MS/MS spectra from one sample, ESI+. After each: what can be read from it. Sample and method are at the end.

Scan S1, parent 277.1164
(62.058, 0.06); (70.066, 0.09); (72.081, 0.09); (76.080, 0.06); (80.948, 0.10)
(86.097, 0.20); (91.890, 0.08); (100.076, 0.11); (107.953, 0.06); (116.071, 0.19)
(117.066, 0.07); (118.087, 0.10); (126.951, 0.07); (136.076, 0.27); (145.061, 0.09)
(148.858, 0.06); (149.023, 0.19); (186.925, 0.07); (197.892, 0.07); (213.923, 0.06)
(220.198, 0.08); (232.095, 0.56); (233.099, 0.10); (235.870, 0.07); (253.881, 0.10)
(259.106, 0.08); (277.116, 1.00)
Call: Tentative composition C12H18N2NaO4+. (p = 0.61). RT 44 s.
Fragment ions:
  m/z 70.066 C4H8N+
  m/z 72.081 C4H10N+
  m/z 86.097 C5H12N+
  m/z 100.076 C5H10NO+
  m/z 116.071 C5H10NO2+
  m/z 117.066 C4H9N2O2+
  m/z 118.087 C5H12NO2+
  m/z 136.076 C8H10NO+
  m/z 145.061 C5H9N2O3+
  m/z 149.023 C8H5O3+
  m/z 232.095 C11H15NNaO3+ (loss of CH3NO)
  m/z 259.106 C12H16N2NaO3+ (loss of H2O)
  m/z 277.116 C12H18N2NaO4+ precursor

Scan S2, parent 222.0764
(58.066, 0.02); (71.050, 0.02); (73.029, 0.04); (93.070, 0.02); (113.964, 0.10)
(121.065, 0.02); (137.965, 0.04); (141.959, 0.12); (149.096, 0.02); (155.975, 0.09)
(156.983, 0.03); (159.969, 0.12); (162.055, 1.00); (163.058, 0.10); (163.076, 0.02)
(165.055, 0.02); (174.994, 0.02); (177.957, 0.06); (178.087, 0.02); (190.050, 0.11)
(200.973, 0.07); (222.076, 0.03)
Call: C11H12NO4+; most likely C11H11NO4 as [M+H]+. No structure assigned. (p = 0.84). RT 162 s.
Fragment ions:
  m/z 162.055 C9H8NO2+ (loss of C2H4O2)
  m/z 190.050 C10H8NO3+ (loss of CH4O)
  m/z 222.076 C11H12NO4+ precursor

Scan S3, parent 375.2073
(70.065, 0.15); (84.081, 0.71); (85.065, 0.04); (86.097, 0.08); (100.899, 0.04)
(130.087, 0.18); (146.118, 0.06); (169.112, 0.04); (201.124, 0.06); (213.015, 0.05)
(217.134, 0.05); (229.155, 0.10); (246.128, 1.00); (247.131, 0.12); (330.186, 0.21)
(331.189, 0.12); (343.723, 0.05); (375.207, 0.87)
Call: Tentative composition C24H27N2O2+. Another ion of the same compound would help confirm this. (p = 0.58). RT 179 s.
Fragment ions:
  m/z 70.065 C4H8N+
  m/z 84.081 C5H10N+
  m/z 85.065 C5H9O+
  m/z 86.097 C5H12N+
  m/z 130.087 C6H12NO2+
  m/z 146.118 C7H16NO2+
  m/z 217.134 C13H17N2O+
  m/z 246.128 C18H16N+
  m/z 330.186 C23H24NO+ (loss of CH3NO)
  m/z 375.207 C24H27N2O2+ precursor

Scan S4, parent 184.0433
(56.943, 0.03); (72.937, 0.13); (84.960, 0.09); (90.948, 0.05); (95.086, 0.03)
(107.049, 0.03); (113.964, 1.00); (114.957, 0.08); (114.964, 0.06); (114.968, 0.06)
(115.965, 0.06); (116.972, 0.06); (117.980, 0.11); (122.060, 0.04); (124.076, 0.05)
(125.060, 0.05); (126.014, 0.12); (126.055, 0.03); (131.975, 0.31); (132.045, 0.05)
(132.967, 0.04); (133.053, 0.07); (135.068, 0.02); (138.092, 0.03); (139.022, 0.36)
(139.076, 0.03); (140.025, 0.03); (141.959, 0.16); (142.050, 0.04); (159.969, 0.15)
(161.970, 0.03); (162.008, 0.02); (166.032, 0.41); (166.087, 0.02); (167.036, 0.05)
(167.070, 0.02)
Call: Neutral losses: H2O to 166.032, CH3NO to 139.022. RT 102 s.

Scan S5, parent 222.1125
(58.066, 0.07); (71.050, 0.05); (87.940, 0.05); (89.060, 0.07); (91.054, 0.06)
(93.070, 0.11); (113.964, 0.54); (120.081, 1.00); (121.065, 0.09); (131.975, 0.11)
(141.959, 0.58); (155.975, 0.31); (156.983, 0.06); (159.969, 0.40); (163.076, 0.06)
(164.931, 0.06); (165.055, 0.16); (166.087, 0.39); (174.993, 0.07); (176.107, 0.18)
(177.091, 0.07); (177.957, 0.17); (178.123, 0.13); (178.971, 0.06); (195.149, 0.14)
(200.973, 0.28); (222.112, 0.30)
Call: Tentatively 3-phenyl-2-(propanoylamino)propanoic acid, CCC(=O)NC(Cc1ccccc1)C(=O)O (C12H15NO3, [M+H]+). Some main peaks are unassigned, so the spectrum may be mixed. RT 181 s.

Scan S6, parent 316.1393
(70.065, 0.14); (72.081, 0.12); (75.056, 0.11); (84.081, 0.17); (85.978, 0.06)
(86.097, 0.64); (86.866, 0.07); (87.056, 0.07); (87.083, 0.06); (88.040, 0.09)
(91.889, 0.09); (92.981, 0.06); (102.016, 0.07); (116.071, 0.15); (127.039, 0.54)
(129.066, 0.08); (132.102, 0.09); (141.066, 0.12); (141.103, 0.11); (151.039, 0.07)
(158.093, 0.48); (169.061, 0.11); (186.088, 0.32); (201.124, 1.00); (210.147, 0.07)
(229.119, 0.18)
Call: Tentative composition C14H22NO7+. Another ion of the same compound would help confirm this. RT 37 s.

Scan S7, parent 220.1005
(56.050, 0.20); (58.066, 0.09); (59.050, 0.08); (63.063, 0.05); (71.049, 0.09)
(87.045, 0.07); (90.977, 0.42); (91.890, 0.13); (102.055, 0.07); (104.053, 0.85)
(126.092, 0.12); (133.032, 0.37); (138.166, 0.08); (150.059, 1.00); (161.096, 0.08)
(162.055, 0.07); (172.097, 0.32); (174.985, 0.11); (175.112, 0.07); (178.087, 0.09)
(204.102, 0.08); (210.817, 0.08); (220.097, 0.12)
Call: Tentatively Met-C4:0, CCCC(=O)NC(CCSC)C(=O)O (C9H17NO3S, [M+H]+). Class: Carboxylic acids and derivatives. (p = 0.55). RT 159 s.
Fragment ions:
  m/z 56.050 C3H6N+
  m/z 58.066 C3H8N+
  m/z 59.050 C3H7O+
  m/z 71.049 C4H7O+
  m/z 87.045 C4H7O2+
  m/z 102.055 C4H8NO2+
  m/z 104.053 C4H10NS+
  m/z 126.092 C7H12NO+ (loss of C2H6O2S)
  m/z 133.032 C5H9O2S+ (loss of C4H9NO)
  m/z 150.059 C5H12NO2S+ (loss of C4H6O)
  m/z 172.097 C8H14NO3+ (loss of CH4S)
Ranked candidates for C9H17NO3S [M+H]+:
  Met-C4:0, CCCC(=O)NC(CCSC)C(=O)O: 0.55
  none of these: 0.45

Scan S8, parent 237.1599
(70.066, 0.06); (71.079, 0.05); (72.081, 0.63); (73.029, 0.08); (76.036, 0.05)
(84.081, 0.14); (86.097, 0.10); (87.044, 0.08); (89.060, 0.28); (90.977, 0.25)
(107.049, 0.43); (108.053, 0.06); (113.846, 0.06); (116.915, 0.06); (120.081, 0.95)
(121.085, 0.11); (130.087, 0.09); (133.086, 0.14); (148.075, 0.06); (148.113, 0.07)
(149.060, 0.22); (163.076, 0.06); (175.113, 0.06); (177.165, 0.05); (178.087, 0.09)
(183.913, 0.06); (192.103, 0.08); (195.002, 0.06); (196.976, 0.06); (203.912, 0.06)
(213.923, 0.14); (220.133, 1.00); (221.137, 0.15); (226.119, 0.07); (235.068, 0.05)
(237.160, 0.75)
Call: Tentatively N-(4-aminobutyl)-3-(4-hydroxyphenyl)propanimidic acid, NCCCCNC(=O)CCc1ccc(O)cc1 (C13H20N2O2, [M+H]+). (p = 0.60). RT 39 s.
Fragment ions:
  m/z 70.066 C4H8N+
  m/z 72.081 C4H10N+
  m/z 73.029 C3H5O2+
  m/z 84.081 C5H10N+
  m/z 86.097 C5H12N+
  m/z 87.044 C4H7O2+
  m/z 107.049 C7H7O+
  m/z 120.081 C8H10N+
  m/z 130.087 C6H12NO2+
  m/z 148.075 C9H10NO+ (loss of C4H11NO)
  m/z 148.113 C10H14N+ (loss of C3H7NO2)
  m/z 149.060 C9H9O2+ (loss of C4H12N2)
  m/z 163.076 C10H11O2+ (loss of C3H10N2)
  m/z 175.113 C12H15O+ (loss of CH6N2O)
  m/z 178.087 C10H12NO2+ (loss of C3H9N)
  m/z 192.103 C11H14NO2+ (loss of C2H7N)
  m/z 220.133 C13H18NO2+ (loss of NH3)
  m/z 237.160 C13H21N2O2+ precursor
Ranked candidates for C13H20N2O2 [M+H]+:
  N-(4-aminobutyl)-3-(4-hydroxyphenyl)propanimidic acid, NCCCCNC(=O)CCc1ccc(O)cc1: 0.60
  N-(4-aminobutyl)-3-(2-hydroxyphenyl)propanamide, NCCCCNC(=O)CCc1ccccc1O: 0.05
  none of these: 0.35

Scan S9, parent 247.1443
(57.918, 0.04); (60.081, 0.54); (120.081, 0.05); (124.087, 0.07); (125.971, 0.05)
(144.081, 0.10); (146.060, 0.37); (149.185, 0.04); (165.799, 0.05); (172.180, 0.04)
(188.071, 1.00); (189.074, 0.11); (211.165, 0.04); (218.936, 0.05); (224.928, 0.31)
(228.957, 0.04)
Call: [M]+ of C14H19N2O2, probably Hypaphorine, C[N+](C)(C)C(Cc1c[nH]c2ccccc12)C(=O)O. Class: Carboxylic acids and derivatives. (p = 0.88). RT 90 s.
Fragment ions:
  m/z 60.081 C3H10N+ protonated trimethylamine
  m/z 120.081 C8H10N+
  m/z 144.081 C10H10N+
  m/z 146.060 C9H8NO+
  m/z 188.071 C11H10NO2+ (*C(Cc1c[nH]c2ccccc12)C(=O)O)
Ranked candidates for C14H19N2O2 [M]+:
  Hypaphorine, C[N+](C)(C)C(Cc1c[nH]c2ccccc12)C(=O)O: 0.88
  none of these: 0.12

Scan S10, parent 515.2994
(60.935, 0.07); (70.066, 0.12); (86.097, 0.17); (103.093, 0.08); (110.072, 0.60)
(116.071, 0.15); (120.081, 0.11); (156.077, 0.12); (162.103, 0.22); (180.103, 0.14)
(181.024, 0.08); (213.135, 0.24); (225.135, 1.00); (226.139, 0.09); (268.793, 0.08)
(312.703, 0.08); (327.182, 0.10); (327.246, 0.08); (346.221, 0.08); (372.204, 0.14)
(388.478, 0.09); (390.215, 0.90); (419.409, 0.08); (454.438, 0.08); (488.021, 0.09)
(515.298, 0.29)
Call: Fragments with one fitting formula: 162.103 C9H12N3+, 156.077 C6H10N3O2+, 120.081 C8H10N+, 116.071 C5H10NO2+, 110.072 C5H8N3+, 86.097 C5H12N+, 70.066 C4H8N+. Often a marker: 110.072 (histidine immonium), 86.097 (leucine or isoleucine immonium); isomers are possible. RT 175 s.

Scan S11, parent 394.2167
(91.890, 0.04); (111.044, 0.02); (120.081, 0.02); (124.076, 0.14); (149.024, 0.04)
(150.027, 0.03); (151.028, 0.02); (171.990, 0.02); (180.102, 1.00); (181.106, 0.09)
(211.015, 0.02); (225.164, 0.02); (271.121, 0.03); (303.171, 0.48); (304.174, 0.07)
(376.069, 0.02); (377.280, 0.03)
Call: Tentative formulas, best first: C20H32N3O3S+ (score 0.58, explains 66%). The first would be C20H31N3O3S as [M+H]+. If C20H32N3O3S+: fragments: 303.171 C17H23N2O3+, 180.102 C10H14NO2+, 124.076 C7H10NO+. RT 182 s.

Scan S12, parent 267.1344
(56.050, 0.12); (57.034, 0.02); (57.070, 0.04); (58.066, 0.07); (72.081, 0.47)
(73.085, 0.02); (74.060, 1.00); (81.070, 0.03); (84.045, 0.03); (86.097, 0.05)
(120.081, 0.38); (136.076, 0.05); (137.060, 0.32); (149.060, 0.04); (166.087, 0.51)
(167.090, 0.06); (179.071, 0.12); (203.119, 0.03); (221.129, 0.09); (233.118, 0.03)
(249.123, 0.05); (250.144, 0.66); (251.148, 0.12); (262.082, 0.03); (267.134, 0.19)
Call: [M+H]+ of C13H18N2O4; probably H-Thr-Phe-OH, CC(O)C(N)C(=O)NC(Cc1ccccc1)C(=O)O or a near isomer. Class: Carboxylic acids and derivatives. (p = 0.82). RT 57 s.
Fragment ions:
  m/z 56.050 C3H6N+
  m/z 57.070 C4H9+
  m/z 58.066 C3H8N+
  m/z 72.081 C4H10N+
  m/z 74.060 C3H8NO+
  m/z 86.097 C5H12N+
  m/z 120.081 C8H10N+
  m/z 136.076 C8H10NO+
  m/z 137.060 C8H9O2+
  m/z 166.087 C9H12NO2+
  m/z 179.071 C10H11O3+ (loss of C3H8N2O)
  m/z 221.129 C12H17N2O2+ (loss of CH2O2)
  m/z 249.123 C13H17N2O3+ (loss of H2O)
  m/z 267.134 C13H19N2O4+ precursor
Ranked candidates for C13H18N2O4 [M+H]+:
  H-Thr-Phe-OH, CC(O)C(N)C(=O)NC(Cc1ccccc1)C(=O)O: 0.82
  none of these: 0.18

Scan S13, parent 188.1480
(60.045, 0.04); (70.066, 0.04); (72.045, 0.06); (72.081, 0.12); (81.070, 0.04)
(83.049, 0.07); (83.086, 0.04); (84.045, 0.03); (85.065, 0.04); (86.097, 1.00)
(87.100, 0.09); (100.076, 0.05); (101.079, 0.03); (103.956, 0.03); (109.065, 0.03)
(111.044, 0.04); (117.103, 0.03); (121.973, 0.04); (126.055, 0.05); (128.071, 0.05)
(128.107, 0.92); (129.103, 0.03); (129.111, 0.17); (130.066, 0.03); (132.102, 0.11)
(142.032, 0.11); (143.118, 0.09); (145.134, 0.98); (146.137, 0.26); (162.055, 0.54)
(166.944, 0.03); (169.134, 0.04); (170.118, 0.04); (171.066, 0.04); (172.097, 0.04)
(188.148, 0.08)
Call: [M+H]+ of C9H18N2O2, probably N-(5-acetamidopentyl)acetamide, CC(=O)NCCCCCNC(C)=O. Class: Carboxylic acids and derivatives. What was isolated is the M+1 isotope of that ion. (p = 0.82). RT 46 s.

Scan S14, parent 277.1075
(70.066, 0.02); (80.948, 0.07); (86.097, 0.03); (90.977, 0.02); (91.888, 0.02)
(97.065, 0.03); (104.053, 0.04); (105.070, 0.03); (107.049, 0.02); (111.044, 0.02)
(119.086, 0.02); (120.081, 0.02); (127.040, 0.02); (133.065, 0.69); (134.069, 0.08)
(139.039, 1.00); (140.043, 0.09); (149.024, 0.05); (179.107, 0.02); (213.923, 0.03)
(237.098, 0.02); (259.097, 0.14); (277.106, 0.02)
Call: Tentatively Oc1cccc(CC(O)Cc2c(O)cc(O)cc2O)c1 (C15H16O5, [M+H]+). Class: Linear 1,3-diarylpropanoids. (p = 0.66). RT 167 s.
Fragment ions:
  m/z 133.065 C9H9O+
  m/z 139.039 C7H7O3+
  m/z 149.024 C8H5O3+
  m/z 259.097 C15H15O4+ (loss of H2O)
  m/z 277.106 C15H17O5+ precursor
Ranked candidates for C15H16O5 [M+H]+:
  Oc1cccc(CC(O)Cc2c(O)cc(O)cc2O)c1: 0.66
  OC1=CCC(C2Oc3cc(O)cc(O)c3CC2O)C=C1: 0.08
  none of these: 0.26

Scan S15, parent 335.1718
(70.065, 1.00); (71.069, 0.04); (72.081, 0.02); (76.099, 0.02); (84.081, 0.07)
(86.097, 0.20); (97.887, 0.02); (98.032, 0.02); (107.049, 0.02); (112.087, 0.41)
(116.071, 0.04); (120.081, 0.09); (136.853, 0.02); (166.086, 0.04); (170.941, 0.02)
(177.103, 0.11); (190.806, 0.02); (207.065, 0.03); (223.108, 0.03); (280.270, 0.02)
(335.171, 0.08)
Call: Tentative composition C16H23N4O4+. (p = 0.66). RT 159 s.
Fragment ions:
  m/z 70.065 C4H8N+
  m/z 84.081 C5H10N+
  m/z 86.097 C5H12N+
  m/z 112.087 C5H10N3+
  m/z 116.071 C5H10NO2+
  m/z 120.081 C8H10N+
  m/z 177.103 C10H13N2O+
  m/z 335.171 C16H23N4O4+ precursor

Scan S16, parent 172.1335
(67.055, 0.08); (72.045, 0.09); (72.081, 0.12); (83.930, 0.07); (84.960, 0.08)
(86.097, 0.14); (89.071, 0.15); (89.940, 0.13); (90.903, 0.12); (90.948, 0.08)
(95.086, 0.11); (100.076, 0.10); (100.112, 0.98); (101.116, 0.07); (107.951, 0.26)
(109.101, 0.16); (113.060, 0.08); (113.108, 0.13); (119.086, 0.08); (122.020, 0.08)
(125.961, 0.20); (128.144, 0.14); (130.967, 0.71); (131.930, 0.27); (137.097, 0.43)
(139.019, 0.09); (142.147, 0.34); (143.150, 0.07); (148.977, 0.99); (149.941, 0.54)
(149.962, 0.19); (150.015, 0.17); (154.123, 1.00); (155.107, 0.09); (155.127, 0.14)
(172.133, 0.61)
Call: [M+H]+ of C9H17NO2; probably gabapentin, NCC1(CC(=O)O)CCCCC1 or a near isomer. Some main peaks are unassigned, so the spectrum may be mixed. RT 64 s.

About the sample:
Species: Homo sapiens
Mass spectrometer: Q Exactive
Preparation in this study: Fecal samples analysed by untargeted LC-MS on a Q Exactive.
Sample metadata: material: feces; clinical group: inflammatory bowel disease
Data set: IBD Stool Samples Metabolomics
MassIVE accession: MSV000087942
